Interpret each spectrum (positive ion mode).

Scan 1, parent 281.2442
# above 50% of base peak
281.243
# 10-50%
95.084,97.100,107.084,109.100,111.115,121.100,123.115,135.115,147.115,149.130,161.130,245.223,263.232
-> Precursor loses H2O to 263.232, 2 H2O to 245.223. Retention time: 936 s.

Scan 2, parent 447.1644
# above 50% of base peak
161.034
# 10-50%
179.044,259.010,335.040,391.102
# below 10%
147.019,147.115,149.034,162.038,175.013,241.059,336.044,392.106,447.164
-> Precursor loses C4H8 to 391.102. Formula candidates: C22H24N4NaO5+ 0.16. Retention time: 937 s.

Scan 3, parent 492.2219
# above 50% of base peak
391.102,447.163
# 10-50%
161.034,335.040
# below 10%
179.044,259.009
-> Precursor loses C2H7N to 447.163. Retention time: 946 s.

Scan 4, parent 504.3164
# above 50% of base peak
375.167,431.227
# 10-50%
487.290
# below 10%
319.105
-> Precursor loses NH3 to 487.290. Formula candidates: C25H46NO9+ 0.88. The first would be C25H42O9 as [M+NH4]+. If C25H46NO9+: peaks explained: 487.290 C25H43O9+, 431.227 C21H35O9+, 375.167 C17H27O9+. Retention time: 956 s.

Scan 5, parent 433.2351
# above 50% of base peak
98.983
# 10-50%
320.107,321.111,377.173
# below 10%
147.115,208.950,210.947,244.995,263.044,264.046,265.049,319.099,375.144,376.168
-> Precursor loses C4H8 to 377.173. Formula candidates: C24H34KN4O+ 0.69. The first would be C24H34N4O as [M+K]+. If C24H34KN4O+: main product ions: 377.173 C20H26KN4O+, 321.111 C16H18KN4O+, 265.049 C12H10KN4O+. Retention time: 963 s.

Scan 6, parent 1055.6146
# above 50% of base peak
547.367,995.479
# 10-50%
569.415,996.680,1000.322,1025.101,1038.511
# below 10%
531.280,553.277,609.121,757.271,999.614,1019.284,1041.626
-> Best ion formula, uncertain: C54H93N2O14P2+. This ion alone may not settle the call. Retention time: 971 s.

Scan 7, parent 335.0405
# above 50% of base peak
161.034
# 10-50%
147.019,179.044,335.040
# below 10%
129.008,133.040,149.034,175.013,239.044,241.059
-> Reads as metal adduct ion. Confidence 0.57. Retention time: 974 s.

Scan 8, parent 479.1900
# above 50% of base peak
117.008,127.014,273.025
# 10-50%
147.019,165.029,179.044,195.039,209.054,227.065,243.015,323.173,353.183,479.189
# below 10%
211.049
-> Likely calcium adduct ion: CaC18H35N2O10+. Confidence 0.51. Retention time: 986 s.

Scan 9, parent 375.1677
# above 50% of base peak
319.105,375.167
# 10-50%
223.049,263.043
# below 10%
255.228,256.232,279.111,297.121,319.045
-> Precursor loses C4H8 to 319.105. Formula candidates: C16H28N2O6P+ 0.34. Retention time: 989 s.

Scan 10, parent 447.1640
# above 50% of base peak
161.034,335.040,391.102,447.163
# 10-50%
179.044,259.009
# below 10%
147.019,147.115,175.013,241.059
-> Precursor loses C4H8 to 391.102. Formula candidates: C22H24N4NaO5+ 0.14. Retention time: 995 s.

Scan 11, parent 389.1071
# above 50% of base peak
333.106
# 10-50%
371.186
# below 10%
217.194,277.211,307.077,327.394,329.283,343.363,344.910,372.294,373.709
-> Formula candidates: C21H17N4O2S+ 0.14. Retention time: 1012 s.

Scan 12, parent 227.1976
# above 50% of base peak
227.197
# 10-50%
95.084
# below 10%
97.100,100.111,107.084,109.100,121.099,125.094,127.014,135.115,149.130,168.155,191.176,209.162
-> Precursor loses 2 H2O to 191.176. Retention time: 1012 s.

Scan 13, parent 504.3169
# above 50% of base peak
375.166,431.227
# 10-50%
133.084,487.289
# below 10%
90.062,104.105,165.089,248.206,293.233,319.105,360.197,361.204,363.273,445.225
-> Precursor loses NH3 to 487.289. Retention time: 1023 s.

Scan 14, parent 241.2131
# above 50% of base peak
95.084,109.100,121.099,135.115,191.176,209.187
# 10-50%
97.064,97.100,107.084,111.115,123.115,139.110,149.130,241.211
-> Precursor loses CH4O to 209.187. Retention time: 1028 s.

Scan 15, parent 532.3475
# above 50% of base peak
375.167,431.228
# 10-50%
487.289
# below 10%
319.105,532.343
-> Precursor loses C2H7N to 487.289. Formula candidates: C27H50NO9+ 0.58. If C27H50NO9+: peaks explained: 487.289 C25H43O9+, 431.228 C21H35O9+, 375.167 C17H27O9+. Retention time: 1034 s.

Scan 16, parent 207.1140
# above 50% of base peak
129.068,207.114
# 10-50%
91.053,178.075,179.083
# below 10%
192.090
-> Precursor loses C2H4 to 179.083, C6H6 to 129.068. Retention time: 1036 s.

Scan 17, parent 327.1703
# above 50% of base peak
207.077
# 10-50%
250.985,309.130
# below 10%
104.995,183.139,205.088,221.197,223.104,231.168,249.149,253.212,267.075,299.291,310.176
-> Best ion formula, uncertain: C19H23N2O3+. Confidence 0.76. Retention time: 1042 s.
Assigned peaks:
- 207.077 C10H11N2O3+
- 249.149 C15H21O3+ loss of C4H2N2

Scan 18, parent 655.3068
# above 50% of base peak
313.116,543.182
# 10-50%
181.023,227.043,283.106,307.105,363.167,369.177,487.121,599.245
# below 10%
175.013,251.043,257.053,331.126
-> Precursor loses C4H8 to 599.245. Formula candidates: C31H47N2O13+ 0.08. Retention time: 1044 s.

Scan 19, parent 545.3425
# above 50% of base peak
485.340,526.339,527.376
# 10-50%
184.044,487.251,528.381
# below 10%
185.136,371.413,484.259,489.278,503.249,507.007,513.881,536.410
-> Best ion formula, uncertain: C26H52NNaO7P+. What was isolated is the M+1 isotope of that ion. Retention time: 1048 s.

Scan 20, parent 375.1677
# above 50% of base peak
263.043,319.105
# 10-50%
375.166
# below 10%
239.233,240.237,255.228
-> Precursor loses C4H8 to 319.105. Formula candidates: C16H28N2O6P+ 0.26. Retention time: 1056 s.

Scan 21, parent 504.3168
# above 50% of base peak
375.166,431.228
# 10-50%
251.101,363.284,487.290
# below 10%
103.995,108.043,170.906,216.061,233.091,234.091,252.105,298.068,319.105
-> Precursor loses NH3 to 487.290. Retention time: 1092 s.

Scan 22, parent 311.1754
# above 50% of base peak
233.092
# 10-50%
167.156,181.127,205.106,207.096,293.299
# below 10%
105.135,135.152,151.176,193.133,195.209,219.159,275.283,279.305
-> Best ion formula, uncertain: C19H23N2O2+. Much of the strong signal is not assigned to this ion. Retention time: 1098 s.

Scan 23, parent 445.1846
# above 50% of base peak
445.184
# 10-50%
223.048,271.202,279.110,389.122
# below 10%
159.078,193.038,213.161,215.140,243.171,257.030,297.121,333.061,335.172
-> Precursor loses C4H8 to 389.122. Retention time: 1109 s.

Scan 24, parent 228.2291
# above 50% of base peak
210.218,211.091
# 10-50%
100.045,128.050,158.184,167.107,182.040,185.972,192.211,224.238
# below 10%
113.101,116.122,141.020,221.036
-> Precursor loses H2O to 210.218. Retention time: 1123 s.

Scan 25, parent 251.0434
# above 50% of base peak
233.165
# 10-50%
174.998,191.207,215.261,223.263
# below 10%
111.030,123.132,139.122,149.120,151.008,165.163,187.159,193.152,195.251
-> Unassigned. Retention time: 1199 s.

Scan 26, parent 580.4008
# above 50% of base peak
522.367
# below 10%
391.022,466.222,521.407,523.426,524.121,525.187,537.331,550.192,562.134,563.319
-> Best ion formula, uncertain: C29H59NO8P+. This scan alone may not settle the call. Confidence 0.71. Retention time: 1215 s.

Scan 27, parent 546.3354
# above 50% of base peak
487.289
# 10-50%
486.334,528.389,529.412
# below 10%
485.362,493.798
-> Best ion formula, uncertain: C26H52NNaO7P+. What was isolated is the M+2 isotope of that ion. Retention time: 1219 s.

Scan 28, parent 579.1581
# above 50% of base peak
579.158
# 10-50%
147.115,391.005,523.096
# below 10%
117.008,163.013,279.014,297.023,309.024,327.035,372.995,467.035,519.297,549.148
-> Precursor loses CH2O to 549.148, C4H8 to 523.096. Retention time: 1221 s.

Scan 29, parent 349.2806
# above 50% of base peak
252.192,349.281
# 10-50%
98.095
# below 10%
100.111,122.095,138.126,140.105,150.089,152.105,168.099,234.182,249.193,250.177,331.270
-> Formula candidates: C16H37N4O4+ 0.15. Retention time: 1231 s.

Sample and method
Source: Homo sapiens
Mass spectrometer: LTQ Orbitrap Velos
Strain: Calu-3
Method: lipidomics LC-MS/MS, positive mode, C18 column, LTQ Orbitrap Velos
Time: 12 h
Material: cultured lung cells, lipid extract
Treatment: mock infection
Extract: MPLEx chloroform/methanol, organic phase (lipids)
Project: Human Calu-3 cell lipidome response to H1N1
